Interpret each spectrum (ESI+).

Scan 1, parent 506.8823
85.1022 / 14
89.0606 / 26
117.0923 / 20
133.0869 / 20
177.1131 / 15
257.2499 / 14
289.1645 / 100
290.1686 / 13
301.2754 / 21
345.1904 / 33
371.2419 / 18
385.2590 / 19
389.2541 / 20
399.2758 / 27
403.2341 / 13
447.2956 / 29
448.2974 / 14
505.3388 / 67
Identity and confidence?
Small ions: 117.0923 C6H13O2+, 89.0606 C4H9O2+, 85.1022 C6H13+. Often a marker: 89.0606 (polyethylene glycol unit); isomers are possible. Formula: undetermined. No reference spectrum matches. RT = 566 s

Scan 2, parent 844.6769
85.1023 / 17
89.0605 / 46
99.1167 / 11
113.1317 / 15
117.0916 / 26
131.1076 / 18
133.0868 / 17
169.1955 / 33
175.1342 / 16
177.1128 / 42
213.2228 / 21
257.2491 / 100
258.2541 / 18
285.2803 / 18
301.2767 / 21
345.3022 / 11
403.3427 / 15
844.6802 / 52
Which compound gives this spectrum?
Small ions: 169.1955 C12H25+, 113.1317 C8H17+, 99.1167 C7H15+, 89.0605 C4H9O2+, 85.1023 C6H13+. Often a marker: 89.0605 (polyethylene glycol unit); isomers are possible. Formula: undetermined. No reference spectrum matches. RT = 565 s

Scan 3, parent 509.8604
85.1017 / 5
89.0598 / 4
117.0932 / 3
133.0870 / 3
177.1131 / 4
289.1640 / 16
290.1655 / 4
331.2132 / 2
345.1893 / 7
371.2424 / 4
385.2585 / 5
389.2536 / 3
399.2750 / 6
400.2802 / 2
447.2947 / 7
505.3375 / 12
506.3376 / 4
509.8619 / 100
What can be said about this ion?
Small ions: 89.0598 C4H9O2+, 85.1017 C6H13+. Often a marker: 89.0598 (polyethylene glycol unit); isomers are possible. Formula: undetermined. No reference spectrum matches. RT = 567 s

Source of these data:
Source given for the study: food metagenome
Instrument: maXis
Preparation in this study: Foods extracted in ethanol; C18 reversed-phase UHPLC on a Bruker maXis Impact, positive polarity LC-MS/MS.
Study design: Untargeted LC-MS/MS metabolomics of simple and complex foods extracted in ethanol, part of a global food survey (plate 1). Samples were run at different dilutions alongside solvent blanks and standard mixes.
Material: food
Dose: 1x dilution
Extract: ethanol
Method: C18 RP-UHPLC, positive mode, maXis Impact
Data set: FOOD Project - Plate 1
